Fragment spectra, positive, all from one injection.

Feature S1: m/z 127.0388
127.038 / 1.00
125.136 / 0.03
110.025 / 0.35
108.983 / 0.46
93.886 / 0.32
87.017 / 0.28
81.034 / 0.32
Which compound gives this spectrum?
Ion formula probably C6H7O3+. tR 78 s.

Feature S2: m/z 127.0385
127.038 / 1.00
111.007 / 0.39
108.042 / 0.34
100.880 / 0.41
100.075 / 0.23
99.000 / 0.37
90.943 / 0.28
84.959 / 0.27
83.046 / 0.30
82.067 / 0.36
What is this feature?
Ion formula probably C6H7O3+. This scan alone may not settle the call. tR 99 s.

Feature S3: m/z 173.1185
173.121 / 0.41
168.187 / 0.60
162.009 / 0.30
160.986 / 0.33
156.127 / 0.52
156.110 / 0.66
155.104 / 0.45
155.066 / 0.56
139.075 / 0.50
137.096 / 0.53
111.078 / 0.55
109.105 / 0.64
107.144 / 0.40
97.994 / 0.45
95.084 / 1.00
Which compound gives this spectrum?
Ion formula probably C9H17O3+. Much of the strong signal is not assigned to this ion. tR 162 s.

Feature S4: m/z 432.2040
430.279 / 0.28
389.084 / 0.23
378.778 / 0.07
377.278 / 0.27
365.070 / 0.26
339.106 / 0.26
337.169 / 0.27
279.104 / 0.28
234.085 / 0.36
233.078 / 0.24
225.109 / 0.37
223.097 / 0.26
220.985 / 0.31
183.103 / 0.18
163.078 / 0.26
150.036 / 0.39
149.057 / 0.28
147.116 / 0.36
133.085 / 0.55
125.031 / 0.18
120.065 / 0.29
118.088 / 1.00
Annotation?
Fragments with one fitting formula: 147.116 C11H15+, 120.065 C4H10NO3+. tR 167 s.

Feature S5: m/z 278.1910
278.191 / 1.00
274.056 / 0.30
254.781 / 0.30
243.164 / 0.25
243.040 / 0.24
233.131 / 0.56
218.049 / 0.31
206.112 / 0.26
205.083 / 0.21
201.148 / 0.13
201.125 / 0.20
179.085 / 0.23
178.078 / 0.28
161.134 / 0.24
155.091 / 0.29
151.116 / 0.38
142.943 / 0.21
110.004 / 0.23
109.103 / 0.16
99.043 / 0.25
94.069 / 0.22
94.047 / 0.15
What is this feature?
Ion formula probably C20H24N+. Much of the strong signal is not assigned to this ion. tR 197 s.

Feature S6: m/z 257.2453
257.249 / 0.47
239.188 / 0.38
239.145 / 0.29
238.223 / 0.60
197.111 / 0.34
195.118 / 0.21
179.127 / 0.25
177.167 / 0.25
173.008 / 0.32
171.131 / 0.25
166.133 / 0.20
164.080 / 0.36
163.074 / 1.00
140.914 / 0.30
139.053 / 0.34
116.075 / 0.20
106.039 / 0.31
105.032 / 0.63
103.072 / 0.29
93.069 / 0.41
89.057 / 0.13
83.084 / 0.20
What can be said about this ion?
Unassigned. tR 233 s.

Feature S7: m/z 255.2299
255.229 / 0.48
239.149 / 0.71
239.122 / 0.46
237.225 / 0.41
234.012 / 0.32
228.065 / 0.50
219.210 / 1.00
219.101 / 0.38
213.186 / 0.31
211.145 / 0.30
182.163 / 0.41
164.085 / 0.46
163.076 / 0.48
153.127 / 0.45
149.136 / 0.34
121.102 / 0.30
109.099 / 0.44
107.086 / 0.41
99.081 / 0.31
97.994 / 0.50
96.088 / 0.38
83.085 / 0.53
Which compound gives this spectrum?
Fragments with one fitting formula: 83.085 C6H11+. tR 235 s.

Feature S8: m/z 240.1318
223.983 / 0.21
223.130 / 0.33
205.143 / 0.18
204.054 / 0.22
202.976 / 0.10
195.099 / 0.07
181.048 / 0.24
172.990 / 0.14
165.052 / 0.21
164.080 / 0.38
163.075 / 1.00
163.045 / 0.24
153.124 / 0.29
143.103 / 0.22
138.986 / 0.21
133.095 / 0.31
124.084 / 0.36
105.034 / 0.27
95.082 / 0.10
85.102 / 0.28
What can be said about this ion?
Ion formula C13H19O4+; adduct and structure open. The selected precursor is its M+1 isotope peak. tR 239 s.

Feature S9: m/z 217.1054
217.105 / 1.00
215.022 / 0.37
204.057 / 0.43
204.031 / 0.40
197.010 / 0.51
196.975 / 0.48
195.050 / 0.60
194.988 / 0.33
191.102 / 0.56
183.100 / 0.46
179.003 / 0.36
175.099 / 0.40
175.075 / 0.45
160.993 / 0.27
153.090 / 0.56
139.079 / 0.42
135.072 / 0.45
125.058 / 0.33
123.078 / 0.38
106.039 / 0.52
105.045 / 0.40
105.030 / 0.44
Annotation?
Precursor loses CH2O2 + H2O to 153.090. Fragments with one fitting formula: 106.039 C5H4N3+, 105.045 C6H5N2+. tR 246 s.

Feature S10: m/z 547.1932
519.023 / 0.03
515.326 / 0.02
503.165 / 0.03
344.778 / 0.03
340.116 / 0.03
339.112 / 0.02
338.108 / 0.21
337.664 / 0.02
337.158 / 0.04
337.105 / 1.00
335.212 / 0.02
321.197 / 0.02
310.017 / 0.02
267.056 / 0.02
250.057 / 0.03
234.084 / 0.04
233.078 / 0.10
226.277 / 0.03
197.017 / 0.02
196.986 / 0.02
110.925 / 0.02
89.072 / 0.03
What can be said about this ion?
Tentative formulas, best first: C26H31N2O11+, score 0.09. tR 262 s.

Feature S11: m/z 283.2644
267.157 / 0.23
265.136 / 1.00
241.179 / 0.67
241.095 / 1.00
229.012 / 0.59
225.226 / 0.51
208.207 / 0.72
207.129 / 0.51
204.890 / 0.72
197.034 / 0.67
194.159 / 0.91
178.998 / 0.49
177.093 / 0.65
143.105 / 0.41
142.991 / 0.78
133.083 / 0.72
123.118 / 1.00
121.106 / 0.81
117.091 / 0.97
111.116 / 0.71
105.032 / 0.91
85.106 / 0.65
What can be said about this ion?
Ion formula probably C18H35O2+. Much of the strong signal is not assigned to this ion. tR 267 s.

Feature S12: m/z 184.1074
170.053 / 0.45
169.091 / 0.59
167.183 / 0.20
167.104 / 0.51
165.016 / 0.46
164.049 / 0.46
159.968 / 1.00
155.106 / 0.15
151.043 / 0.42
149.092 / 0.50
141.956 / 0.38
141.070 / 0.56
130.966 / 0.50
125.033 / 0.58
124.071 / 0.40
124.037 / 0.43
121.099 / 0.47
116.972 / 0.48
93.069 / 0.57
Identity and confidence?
Precursor loses C3H9N to 125.033. tR 281 s.

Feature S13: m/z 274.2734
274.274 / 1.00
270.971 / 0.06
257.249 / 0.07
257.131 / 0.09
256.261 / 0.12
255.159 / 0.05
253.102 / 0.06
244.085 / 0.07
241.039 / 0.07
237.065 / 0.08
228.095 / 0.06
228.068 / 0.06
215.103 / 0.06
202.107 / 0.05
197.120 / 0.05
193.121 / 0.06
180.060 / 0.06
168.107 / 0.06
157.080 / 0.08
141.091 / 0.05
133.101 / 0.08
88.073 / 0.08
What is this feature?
Ion formula probably C16H36NO2+. tR 283 s.

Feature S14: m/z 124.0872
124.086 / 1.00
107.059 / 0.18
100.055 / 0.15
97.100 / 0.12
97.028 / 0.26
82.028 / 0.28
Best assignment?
C6H10N3+; most likely C6H9N3 as [M+H]+. No structure assigned. tR 285 s.

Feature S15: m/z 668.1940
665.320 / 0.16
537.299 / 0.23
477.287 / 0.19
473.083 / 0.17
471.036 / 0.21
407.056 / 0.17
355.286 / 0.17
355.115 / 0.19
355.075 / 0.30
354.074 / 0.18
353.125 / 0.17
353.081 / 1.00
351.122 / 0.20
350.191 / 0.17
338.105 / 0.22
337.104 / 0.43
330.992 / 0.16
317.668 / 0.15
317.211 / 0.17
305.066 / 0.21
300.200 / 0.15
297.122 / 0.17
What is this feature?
Tentative formulas, best first: C28H34N3O16+, score 0.18. tR 308 s.

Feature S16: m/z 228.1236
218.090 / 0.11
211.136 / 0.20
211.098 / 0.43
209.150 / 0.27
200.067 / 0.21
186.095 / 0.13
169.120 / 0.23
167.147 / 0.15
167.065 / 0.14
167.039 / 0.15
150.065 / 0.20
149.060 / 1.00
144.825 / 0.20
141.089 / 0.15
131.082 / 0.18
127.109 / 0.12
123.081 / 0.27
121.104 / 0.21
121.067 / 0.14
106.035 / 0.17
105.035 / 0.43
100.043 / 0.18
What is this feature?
Ion formula C11H18NO4+; adduct and structure open. Much of the strong signal is not assigned to this ion. tR 318 s.

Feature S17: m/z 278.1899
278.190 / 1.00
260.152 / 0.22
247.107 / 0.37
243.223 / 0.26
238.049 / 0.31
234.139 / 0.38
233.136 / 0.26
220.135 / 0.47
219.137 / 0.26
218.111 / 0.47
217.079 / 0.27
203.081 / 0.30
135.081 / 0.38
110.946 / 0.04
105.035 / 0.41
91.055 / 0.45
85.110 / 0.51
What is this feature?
Ion formula probably C20H24N+. This scan alone may not settle the call. Much of the strong signal is not assigned to this ion. tR 319 s.

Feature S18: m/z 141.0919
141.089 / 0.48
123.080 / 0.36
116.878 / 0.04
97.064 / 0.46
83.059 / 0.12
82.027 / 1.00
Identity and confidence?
Ion formula probably C8H13O2+. May be an in-source fragment. tR 338 s.

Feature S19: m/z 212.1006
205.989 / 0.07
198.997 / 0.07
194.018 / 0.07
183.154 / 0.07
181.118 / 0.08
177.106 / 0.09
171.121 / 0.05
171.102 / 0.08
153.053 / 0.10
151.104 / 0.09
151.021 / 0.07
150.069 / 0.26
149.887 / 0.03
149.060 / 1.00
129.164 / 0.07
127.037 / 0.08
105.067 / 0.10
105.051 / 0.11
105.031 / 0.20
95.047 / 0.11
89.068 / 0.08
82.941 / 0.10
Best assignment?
Unknown. tR 356 s.

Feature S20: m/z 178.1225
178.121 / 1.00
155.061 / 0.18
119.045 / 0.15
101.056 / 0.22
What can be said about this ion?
Ion formula probably C11H16NO+. This scan alone may not settle the call. tR 369 s.

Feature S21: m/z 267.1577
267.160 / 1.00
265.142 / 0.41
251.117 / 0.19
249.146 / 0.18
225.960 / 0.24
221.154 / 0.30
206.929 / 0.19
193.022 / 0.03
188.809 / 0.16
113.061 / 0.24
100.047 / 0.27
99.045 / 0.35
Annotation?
Ion formula probably C15H23O4+. This spectrum alone may not be enough to confirm it. tR 378 s.

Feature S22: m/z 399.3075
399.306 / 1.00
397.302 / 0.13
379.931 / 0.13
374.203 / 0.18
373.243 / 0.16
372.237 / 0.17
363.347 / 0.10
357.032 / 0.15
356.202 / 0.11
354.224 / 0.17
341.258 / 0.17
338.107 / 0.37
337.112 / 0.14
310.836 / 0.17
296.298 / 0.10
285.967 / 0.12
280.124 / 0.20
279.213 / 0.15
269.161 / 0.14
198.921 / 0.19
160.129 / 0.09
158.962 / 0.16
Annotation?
Ion formula probably C21H44NaO5+. Another ion of the same compound would help confirm this. Much of the strong signal is not assigned to this ion. tR 415 s.

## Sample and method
Source: Homo sapiens
Instrument: maXis
Preparation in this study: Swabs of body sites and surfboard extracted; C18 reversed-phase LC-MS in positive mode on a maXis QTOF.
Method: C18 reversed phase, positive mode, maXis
Material: skin swab: Naval
Dataset: Surferbiome Ireland
Tags: surfer, american gut
